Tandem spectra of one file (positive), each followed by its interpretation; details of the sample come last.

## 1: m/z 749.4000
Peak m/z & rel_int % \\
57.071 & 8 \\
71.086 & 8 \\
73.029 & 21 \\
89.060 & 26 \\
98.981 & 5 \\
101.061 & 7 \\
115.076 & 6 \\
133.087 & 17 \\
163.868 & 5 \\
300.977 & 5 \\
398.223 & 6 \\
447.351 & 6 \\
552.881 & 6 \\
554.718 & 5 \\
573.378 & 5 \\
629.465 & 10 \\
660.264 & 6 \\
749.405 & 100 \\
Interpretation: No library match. Formula: undetermined. Fragments with one fitting formula: 89.060 C4H9O2+, 73.029 C3H5O2+, 71.086 C5H11+. Observed at 6.0 min.

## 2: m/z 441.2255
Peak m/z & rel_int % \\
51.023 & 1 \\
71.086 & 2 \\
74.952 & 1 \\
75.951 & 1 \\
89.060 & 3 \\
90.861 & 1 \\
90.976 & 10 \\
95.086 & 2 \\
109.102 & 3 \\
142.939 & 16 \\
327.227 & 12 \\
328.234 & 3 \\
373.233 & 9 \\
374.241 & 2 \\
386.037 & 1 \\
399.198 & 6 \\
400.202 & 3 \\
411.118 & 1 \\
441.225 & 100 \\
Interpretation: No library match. Formula: undetermined. Fragments with one fitting formula: 109.102 C8H13+, 95.086 C7H11+, 89.060 C4H9O2+. Observed at 5.9 min.

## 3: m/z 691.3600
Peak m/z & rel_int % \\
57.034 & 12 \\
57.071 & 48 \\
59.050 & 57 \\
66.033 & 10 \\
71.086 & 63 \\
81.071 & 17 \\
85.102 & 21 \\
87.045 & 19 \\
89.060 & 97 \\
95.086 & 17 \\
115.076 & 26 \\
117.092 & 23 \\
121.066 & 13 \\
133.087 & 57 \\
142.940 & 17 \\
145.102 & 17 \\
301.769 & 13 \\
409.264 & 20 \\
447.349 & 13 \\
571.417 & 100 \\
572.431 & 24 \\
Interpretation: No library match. Formula: undetermined. Fragments with one fitting formula: 89.060 C4H9O2+, 71.086 C5H11+, 59.050 C3H7O+. Observed at 5.9 min.

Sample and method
Organism or sample type: Homo sapiens
MS platform: Q Exactive
Preparation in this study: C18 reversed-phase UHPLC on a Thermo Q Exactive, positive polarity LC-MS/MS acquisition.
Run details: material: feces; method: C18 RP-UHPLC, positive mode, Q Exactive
Study: ONR HumanStudy
